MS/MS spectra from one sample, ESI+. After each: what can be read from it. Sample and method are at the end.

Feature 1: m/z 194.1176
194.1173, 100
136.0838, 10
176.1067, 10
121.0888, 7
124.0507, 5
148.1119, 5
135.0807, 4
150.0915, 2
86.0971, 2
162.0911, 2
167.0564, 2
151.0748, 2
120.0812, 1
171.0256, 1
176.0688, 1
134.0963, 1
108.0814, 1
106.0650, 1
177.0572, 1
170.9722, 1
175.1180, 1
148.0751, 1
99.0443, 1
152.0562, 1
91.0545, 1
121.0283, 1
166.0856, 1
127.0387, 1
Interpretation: Assigned ions: 176.1067 C11H14NO+, 148.1119 C10H14N+. Likely formula C11H15NO2 ([M+H]+, ion C11H16NO2+). Confidence 0.83. It comes off at 62 s.

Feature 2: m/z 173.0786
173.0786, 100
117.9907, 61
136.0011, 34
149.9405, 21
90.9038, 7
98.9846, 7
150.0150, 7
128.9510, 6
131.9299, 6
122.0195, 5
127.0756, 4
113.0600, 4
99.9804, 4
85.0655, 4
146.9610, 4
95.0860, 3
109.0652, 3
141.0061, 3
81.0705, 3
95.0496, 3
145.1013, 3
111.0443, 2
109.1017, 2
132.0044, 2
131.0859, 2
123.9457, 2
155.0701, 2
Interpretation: Tentative composition C6H14NaO4+. A better scan would help confirm this. It comes off at 42 s.

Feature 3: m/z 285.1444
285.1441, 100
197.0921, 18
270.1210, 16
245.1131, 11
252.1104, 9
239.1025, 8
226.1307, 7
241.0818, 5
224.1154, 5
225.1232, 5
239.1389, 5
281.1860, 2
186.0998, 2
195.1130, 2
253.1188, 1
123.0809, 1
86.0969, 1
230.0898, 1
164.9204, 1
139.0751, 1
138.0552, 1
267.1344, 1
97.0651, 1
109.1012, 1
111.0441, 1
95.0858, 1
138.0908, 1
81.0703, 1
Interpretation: Fragments: 245.1131 C10H17N2O5+, 197.0921 C9H13N2O3+. Likely Palythene, CC=CNC1=C(OC)C(=NCC(=O)O)CC(O)(CO)C1 (C13H20N2O5, [M+H]+). Likely class: Carboxylic acids and derivatives. Confidence 0.73. It comes off at 52 s.
Ranked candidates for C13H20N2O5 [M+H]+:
0.73 Palythene, CC=CNC1=C(OC)C(=NCC(=O)O)CC(O)(CO)C1
0.27 not listed

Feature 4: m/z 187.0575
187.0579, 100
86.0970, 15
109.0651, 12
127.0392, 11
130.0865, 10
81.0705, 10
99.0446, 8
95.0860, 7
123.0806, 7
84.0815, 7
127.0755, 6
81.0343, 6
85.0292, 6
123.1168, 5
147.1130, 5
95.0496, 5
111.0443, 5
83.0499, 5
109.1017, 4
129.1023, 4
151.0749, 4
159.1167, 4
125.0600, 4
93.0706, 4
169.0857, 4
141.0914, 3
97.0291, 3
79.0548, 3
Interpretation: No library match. No formula scored well. It comes off at 59 s.

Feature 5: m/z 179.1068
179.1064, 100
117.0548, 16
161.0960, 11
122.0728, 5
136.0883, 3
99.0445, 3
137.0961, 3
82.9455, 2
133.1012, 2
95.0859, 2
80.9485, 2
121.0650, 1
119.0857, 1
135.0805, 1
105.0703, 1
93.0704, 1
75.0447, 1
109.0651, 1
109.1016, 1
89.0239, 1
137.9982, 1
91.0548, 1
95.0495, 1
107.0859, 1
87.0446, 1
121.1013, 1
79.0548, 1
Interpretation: Fragments: 161.0960 C11H13O+, 99.0445 C5H7O2+, 95.0859 C7H11+. Likely formula C11H14O2 ([M+H]+, ion C11H15O2+). Confidence 0.87. It comes off at 45 s.
Ranked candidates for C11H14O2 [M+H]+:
0.08 CC12CCC(=O)C=C1CCCC2=O
0.04 4,7a-dimethyl-2,3,6,7-tetrahydroindene-1,5-dione, CC1=C2CCC(=O)C2(C)CCC1=O
0.03 5-acetyl-4,6,6-trimethylcyclohexa-2,4-dien-1-one, CC(=O)C1=C(C)C=CC(=O)C1(C)C
0.85 not listed

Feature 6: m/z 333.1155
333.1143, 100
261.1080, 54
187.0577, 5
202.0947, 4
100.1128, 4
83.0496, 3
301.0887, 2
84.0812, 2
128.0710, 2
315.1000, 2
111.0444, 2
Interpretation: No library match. No formula scored well. Low-mass fragments fit 100.1128 C6H14N+, 83.0496 C5H7O+. It comes off at 71 s.

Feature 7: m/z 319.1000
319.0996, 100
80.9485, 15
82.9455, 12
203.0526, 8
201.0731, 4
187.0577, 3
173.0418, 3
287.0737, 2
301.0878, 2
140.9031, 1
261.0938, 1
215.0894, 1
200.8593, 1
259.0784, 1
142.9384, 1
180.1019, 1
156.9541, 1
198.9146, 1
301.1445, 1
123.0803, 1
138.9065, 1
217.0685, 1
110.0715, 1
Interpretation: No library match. No formula scored well. Mass differences fit CH4O to 287.0737, C5H8O4 to 187.0577, C6H10O4 to 173.0418. It comes off at 49 s.

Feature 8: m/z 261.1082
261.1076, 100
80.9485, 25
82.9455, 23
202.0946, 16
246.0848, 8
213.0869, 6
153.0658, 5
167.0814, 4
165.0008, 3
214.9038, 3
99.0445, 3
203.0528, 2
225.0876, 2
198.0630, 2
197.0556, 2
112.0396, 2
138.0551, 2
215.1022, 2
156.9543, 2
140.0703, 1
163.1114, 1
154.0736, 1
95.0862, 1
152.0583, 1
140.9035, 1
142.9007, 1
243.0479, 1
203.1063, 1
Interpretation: Fragment formulas: 225.0876 C10H13N2O4+, 213.0869 C9H13N2O4+, 197.0556 C8H9N2O4+, 167.0814 C8H11N2O2+, 153.0658 C7H9N2O2+, 99.0445 C5H7O2+. Likely formula C10H16N2O6 ([M+H]+, ion C10H17N2O6+). It comes off at 47 s.

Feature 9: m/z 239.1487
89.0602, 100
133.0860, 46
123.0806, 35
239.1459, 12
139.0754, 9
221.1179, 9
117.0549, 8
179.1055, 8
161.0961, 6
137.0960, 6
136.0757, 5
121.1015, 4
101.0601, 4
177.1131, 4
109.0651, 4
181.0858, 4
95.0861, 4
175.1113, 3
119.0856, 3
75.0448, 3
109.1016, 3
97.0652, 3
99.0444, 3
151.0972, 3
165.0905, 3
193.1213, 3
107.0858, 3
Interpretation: Fragments: 139.0754 C8H11O2+, 89.0602 C4H9O2+. [M+H]+ of C10H22O6; best candidate, uncertain: pentaethylene glycol, OCCOCCOCCOCCOCCO. Confidence 0.60. It comes off at 71 s.
Ranked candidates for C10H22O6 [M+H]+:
0.60 pentaethylene glycol, OCCOCCOCCOCCOCCO
0.40 not listed

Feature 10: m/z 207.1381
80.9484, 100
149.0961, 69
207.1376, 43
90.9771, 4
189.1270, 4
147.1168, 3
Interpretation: Composition C13H19O2+; not identified further. A better scan would help confirm this. It comes off at 47 s.

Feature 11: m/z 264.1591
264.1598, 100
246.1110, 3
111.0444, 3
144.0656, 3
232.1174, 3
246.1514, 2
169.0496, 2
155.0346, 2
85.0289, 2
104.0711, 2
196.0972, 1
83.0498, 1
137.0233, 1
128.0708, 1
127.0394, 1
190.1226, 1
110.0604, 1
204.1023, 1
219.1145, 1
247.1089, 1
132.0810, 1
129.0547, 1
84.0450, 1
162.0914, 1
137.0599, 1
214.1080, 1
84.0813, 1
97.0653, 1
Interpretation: Assigned ions: 196.0972 C10H14NO3+, 144.0656 C6H10NO3+, 111.0444 C6H7O2+, 104.0711 C4H10NO2+, 85.0289 C4H5O2+, 83.0498 C5H7O+. Likely formula C15H21NO3 ([M+H]+, ion C15H22NO3+). Confidence 0.80. It comes off at 73 s.

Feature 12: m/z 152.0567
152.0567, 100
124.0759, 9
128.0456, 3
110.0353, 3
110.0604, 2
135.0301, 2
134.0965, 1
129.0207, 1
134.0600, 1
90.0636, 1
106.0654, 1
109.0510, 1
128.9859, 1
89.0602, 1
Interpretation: Fragments: 135.0301 C5H3N4O+, 110.0353 C4H4N3O+, 109.0510 C4H5N4+. Composition C5H6N5O+; not identified further. It comes off at 55 s.

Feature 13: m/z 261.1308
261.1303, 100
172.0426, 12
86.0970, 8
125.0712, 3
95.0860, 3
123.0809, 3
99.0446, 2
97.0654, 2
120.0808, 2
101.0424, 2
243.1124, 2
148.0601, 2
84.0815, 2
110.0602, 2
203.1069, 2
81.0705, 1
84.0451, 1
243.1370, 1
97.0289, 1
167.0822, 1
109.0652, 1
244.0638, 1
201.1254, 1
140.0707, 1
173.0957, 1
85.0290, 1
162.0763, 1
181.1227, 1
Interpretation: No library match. No formula scored well. Low-mass fragments fit 125.0712 C6H9N2O+, 95.0860 C7H11+, 86.0970 C5H12N+. Possible markers: 86.0970 (leucine or isoleucine immonium). It comes off at 63 s.

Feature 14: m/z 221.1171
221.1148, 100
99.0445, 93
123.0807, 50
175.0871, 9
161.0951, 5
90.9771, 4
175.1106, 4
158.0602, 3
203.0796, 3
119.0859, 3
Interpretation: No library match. Tentative formulas, best first: C13H17O3+ (score 0.94, explains 54%). Low-mass fragments fit 99.0445 C5H7O2+. It comes off at 67 s.

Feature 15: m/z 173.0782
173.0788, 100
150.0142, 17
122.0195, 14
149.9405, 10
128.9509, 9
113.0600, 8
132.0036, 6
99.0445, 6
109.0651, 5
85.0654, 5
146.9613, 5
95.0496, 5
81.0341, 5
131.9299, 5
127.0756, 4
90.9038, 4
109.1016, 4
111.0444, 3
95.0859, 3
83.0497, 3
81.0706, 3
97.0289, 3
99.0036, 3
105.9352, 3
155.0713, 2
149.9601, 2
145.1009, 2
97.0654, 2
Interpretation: Tentative composition C6H14NaO4+. A better scan would help confirm this. It comes off at 64 s.

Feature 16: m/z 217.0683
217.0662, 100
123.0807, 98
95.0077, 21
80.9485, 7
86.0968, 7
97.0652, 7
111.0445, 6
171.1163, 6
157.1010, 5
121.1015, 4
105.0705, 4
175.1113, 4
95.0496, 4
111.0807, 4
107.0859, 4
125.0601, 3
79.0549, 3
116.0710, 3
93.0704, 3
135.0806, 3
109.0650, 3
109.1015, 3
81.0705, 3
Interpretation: Tentative composition C7H14NaO6+. A better scan would help confirm this. It comes off at 54 s.

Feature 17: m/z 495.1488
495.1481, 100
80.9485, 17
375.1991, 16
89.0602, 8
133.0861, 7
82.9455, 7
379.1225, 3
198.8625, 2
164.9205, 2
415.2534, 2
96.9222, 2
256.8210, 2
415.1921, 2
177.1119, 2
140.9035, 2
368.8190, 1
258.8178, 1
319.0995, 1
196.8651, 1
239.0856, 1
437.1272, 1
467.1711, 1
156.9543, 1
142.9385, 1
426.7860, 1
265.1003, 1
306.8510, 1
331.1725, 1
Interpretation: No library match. No formula scored well. Low-mass fragments fit 89.0602 C4H9O2+. Possible markers: 89.0602 (polyethylene glycol unit). It comes off at 46 s.

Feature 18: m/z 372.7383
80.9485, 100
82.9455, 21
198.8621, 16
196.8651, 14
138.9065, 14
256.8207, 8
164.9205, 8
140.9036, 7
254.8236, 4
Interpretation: Reads as inorganic or metal-containing ion. Confidence 0.80. It comes off at 46 s.

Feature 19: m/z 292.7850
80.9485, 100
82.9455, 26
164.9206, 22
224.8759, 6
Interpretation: Reads as inorganic or metal-containing ion. Confidence 0.80. It comes off at 47 s.

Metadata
Source given for the study: environmental samples
Acquired on: Q Exactive
This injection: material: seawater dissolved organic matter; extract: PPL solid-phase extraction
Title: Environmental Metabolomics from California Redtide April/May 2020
